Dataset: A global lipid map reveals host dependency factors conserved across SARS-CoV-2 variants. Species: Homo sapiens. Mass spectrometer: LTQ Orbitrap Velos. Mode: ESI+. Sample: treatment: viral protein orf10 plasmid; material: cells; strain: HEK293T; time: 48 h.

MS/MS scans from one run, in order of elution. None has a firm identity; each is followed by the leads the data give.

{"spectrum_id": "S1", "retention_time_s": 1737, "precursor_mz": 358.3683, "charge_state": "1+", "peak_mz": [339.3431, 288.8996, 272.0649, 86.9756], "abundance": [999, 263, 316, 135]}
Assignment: Composition C22H48NO2+; not identified further.

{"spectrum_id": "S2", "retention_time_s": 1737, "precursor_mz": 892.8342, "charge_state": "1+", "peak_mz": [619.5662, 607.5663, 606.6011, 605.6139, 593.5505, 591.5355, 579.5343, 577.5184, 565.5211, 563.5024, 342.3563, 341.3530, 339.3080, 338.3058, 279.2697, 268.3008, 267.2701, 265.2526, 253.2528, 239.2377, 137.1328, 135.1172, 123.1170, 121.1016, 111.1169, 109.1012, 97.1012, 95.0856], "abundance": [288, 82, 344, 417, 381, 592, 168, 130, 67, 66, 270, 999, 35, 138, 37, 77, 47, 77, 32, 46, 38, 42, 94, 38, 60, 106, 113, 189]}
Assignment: Composition C56H110NO6+; not identified further. Class: Glycerolipids.

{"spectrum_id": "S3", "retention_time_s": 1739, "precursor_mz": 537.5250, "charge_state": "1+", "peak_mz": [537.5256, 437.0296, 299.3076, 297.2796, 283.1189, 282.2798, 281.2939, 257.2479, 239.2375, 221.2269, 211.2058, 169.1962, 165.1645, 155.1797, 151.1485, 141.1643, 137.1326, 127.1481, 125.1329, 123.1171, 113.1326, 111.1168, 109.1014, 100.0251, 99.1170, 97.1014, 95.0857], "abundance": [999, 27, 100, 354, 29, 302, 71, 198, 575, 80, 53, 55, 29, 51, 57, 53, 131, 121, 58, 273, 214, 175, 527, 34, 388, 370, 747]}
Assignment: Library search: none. Formula candidates: C35H69O3+ 0.81. If right, neutral C35H68O3, [M+H]+. Fragments with one fitting formula: 123.1171 C9H15+, 109.1014 C8H13+, 99.1170 C7H15+, 97.1014 C7H13+, 95.0857 C7H11+.

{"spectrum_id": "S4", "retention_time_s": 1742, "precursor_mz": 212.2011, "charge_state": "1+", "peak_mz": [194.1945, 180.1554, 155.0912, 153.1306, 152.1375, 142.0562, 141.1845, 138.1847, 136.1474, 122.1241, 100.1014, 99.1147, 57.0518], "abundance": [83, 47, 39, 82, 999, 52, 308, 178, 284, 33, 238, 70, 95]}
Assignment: Tentative composition C13H26NO+. Some main peaks are unassigned, so the spectrum may be mixed.

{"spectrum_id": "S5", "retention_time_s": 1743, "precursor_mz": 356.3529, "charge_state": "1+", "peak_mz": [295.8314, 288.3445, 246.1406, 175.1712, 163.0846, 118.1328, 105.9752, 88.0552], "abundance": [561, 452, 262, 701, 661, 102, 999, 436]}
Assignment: Composition C22H46NO2+; not identified further. Some main peaks are unassigned, so the spectrum may be mixed.

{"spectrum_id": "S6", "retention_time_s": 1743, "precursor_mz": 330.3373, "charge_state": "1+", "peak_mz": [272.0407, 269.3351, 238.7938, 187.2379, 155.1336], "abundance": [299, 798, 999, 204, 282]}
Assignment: Composition C20H44NO2+; not identified further. Some main peaks are unassigned, so the spectrum may be mixed.

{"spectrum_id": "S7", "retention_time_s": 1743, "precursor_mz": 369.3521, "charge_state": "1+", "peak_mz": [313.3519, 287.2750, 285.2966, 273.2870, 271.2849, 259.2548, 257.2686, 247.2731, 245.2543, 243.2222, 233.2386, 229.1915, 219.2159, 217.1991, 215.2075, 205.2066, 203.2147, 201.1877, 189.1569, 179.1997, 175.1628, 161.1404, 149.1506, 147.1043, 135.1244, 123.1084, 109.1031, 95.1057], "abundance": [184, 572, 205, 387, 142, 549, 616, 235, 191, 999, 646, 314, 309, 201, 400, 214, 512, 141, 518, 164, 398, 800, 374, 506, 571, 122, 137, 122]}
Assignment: Tentative composition C27H45+. A better scan would help confirm this. Some main peaks are unassigned, so the spectrum may be mixed.

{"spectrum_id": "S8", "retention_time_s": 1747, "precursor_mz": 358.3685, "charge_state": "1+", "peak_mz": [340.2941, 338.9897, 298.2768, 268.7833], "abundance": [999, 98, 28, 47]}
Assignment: Composition C22H48NO2+; not identified further. Some main peaks are unassigned, so the spectrum may be mixed.

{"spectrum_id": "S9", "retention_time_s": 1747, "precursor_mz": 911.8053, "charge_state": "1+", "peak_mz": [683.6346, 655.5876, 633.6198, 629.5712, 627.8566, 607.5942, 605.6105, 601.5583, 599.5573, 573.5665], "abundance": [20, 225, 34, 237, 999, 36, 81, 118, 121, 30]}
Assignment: Composition C57H108NaO6+; not identified further. A better scan would help confirm this.

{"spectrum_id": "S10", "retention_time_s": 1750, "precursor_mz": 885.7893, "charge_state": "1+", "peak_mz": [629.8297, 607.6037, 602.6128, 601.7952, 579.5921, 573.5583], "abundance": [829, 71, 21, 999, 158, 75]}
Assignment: Composition C55H106NaO6+; not identified further. A better scan would help confirm this. Some main peaks are unassigned, so the spectrum may be mixed.

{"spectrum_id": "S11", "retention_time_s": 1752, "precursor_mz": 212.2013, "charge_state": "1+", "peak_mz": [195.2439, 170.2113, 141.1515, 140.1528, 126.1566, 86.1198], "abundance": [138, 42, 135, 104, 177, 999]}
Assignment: C13H26NO+; most likely C13H25NO as [M+H]+. No structure assigned. Some main peaks are unassigned, so the spectrum may be mixed.

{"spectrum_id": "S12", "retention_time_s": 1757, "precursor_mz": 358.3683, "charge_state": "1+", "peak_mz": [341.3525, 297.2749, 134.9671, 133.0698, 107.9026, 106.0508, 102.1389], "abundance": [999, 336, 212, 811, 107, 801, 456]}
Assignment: Tentative composition C22H48NO2+.

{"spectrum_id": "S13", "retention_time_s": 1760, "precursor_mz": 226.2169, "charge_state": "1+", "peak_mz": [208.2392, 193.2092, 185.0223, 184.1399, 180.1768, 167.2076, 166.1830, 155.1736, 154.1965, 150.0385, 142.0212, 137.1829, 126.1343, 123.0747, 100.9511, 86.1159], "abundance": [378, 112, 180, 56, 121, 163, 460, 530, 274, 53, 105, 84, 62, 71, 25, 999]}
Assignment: Tentative composition C14H28NO+. A better scan would help confirm this. Some main peaks are unassigned, so the spectrum may be mixed.

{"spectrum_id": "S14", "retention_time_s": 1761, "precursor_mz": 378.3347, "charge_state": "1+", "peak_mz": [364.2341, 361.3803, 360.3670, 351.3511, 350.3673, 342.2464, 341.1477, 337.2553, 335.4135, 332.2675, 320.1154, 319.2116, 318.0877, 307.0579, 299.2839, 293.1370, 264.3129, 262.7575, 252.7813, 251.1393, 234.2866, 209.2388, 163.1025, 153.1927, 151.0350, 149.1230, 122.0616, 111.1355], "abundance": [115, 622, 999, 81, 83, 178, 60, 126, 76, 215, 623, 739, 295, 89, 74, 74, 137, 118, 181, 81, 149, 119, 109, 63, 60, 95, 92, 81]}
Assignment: Composition C22H45NNaO2+; not identified further. This ion alone may not settle the call. Some main peaks are unassigned, so the spectrum may be mixed.

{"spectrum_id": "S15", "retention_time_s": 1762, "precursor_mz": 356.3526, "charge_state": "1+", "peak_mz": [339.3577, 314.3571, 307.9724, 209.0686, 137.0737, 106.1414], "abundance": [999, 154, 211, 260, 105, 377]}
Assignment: Composition C22H46NO2+; not identified further. Some main peaks are unassigned, so the spectrum may be mixed.

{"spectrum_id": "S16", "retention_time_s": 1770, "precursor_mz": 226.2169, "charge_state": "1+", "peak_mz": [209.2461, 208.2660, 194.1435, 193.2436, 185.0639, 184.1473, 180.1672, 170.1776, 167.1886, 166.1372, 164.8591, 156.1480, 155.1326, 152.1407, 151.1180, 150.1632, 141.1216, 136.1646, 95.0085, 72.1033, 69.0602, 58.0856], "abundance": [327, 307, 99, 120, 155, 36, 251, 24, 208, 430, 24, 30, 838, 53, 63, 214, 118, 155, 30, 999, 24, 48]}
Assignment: Tentative composition C14H28NO+. A better scan would help confirm this. Some main peaks are unassigned, so the spectrum may be mixed.

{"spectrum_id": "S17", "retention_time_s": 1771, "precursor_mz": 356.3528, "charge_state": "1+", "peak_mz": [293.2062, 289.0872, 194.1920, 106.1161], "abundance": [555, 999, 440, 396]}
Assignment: Composition C22H46NO2+; not identified further.

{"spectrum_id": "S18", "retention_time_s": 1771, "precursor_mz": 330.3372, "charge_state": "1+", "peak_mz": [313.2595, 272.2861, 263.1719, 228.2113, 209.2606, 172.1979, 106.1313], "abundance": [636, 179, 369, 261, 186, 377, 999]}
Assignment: Composition C20H44NO2+; not identified further. Some main peaks are unassigned, so the spectrum may be mixed.

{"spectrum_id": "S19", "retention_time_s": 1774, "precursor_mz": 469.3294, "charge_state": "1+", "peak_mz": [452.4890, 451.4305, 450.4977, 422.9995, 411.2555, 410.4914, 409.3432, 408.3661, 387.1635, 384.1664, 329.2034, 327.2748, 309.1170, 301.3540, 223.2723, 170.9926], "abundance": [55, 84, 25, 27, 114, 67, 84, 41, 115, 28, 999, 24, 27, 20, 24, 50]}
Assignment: Tentative composition C28H46NaO4+. A better scan would help confirm this. Some main peaks are unassigned, so the spectrum may be mixed.
